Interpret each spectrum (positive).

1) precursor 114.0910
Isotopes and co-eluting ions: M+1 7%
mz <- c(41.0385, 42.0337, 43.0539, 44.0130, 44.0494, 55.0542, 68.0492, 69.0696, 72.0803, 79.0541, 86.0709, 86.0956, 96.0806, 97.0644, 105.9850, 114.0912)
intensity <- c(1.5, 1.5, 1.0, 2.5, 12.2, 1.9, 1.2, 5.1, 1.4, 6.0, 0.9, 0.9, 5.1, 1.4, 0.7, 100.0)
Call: [M+H]+ of C6H11NO, probably Caprolactam, OC1=NCCCCC1. Confidence 0.80. RT 1.0 min. CE 50.
Peak formulas, by exact mass: 41.0385: C3H5+ (loss of C3H7NO); 42.0337: C2H4N+ (loss of C4H8O); 43.0539: C3H7+ (loss of C3H5NO); 44.0130: CH2NO+ (loss of C5H10); 44.0494: C2H6N+ (loss of C4H6O); 55.0542: C4H7+ (loss of C2H5NO); 68.0492: C4H6N+ (loss of C2H6O); 69.0696: C5H9+ (loss of CH3NO); 72.0803: C4H10N+ (loss of C2H2O); 79.0541: C6H7+ (loss of H2O + NH3); 86.0956: C5H12N+ (loss of CO); 96.0806: C6H10N+ (loss of H2O); 97.0644: C6H9O+ (loss of NH3); 114.0912: precursor
Structure candidates for C6H11NO [M+H]+, most likely first: Caprolactam, OC1=NCCCCC1, p=0.80; Cyclohexanone oxime, ON=C1CCCCC1, p=0.09; something else, p=0.11

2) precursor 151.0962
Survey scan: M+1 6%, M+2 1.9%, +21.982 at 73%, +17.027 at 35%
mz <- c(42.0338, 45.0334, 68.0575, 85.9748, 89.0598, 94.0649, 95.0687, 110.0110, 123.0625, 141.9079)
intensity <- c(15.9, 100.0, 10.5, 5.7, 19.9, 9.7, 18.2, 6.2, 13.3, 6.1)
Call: [M+H]+ of C6H14O4, probably Triethylene glycol, OCCOCCOCCO. Class: Organooxygen compounds. Confidence 0.77. RT 1.1 min. CE 50.
Peak formulas, by exact mass: 45.0334: C2H5O+; 89.0598: C4H9O2+ (*CCOCCO)
Structure candidates for C6H14O4 [M+H]+, most likely first: Triethylene glycol, OCCOCCOCCO, p=0.77; something else, p=0.23

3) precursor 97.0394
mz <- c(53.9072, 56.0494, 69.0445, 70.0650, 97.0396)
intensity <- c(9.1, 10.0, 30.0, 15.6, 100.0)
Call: Likely formula C4H4N2O ([M+H]+, ion C4H5N2O+). The spectrum may be mixed. RT 1.0 min. CE 50.

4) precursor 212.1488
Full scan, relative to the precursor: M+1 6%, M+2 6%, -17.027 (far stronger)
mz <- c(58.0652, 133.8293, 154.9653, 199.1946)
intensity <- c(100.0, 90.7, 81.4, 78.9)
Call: Ion formula probably C8H22NO5+. Much of the strong signal is not assigned to this ion. RT 1.0 min. CE 50.

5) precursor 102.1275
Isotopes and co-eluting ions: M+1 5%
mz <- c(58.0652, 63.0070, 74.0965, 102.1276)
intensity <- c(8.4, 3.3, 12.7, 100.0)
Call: Likely formula C6H15N ([M+H]+, ion C6H16N+). Confidence 0.84. RT 1.1 min. CE 50.
Peak formulas, by exact mass: 58.0652: C3H8N+ (loss of C3H8); 74.0965: C4H12N+ (loss of C2H4); 102.1276: precursor
Structure candidates for C6H15N [M+H]+, most likely first: Triethylamine, CCN(CC)CC, p=0.42; hexylamine, CCCCCCN, p=0.19; something else, p=0.39

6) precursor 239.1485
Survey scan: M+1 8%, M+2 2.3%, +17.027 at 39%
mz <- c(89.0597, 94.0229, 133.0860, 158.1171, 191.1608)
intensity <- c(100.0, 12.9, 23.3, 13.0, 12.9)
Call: [M+H]+ of C10H22O6; best candidate, uncertain: pentaethylene glycol, OCCOCCOCCOCCOCCO. Confidence 0.59. RT 1.0 min. CE 50.
Peak formulas, by exact mass: 89.0597: C4H9O2+; 133.0860: C6H13O3+
Structure candidates for C10H22O6 [M+H]+, most likely first: pentaethylene glycol, OCCOCCOCCOCCOCCO, p=0.59; something else, p=0.41

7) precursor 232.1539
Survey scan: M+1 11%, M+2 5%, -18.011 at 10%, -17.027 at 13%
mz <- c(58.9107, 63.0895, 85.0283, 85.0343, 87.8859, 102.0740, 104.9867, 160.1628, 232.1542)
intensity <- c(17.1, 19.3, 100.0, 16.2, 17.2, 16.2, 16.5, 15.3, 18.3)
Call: Ion formula probably C11H22NO4+. RT 1.0 min. CE 50.

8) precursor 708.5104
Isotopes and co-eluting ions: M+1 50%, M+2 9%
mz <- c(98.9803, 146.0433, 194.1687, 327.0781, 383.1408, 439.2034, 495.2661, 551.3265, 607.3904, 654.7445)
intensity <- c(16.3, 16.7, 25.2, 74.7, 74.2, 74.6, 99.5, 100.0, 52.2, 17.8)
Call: Tentative formulas, best first: C44H71NO4P+ 0.40. RT 1.1 min. CE 50.

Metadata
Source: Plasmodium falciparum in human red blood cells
Mass spectrometer: Thermo Orbitrap Exploris 240
Sample metadata: strain: PfD7-GFP; dose: 41 µM; time: 12 h; material: red blood cells; health: infected; chromatography: HILIC; Atlantis Premier BEH Z-HILIC (100 x 2.1mm, 1.7um)
Data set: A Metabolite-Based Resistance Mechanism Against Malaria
